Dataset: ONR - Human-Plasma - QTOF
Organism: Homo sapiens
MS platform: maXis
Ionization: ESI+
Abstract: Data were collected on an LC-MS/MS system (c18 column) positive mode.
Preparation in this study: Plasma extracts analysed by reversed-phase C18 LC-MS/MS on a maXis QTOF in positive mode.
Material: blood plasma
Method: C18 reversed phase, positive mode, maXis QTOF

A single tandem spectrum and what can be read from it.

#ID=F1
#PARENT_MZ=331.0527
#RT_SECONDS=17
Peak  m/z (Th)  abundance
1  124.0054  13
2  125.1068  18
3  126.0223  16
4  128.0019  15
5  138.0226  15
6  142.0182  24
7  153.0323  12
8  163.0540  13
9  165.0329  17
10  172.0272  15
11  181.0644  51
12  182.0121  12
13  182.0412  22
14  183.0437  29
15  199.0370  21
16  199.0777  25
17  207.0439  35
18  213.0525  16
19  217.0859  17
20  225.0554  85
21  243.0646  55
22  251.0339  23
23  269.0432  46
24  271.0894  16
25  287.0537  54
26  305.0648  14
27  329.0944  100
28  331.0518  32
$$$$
Reads as metal adduct ion.
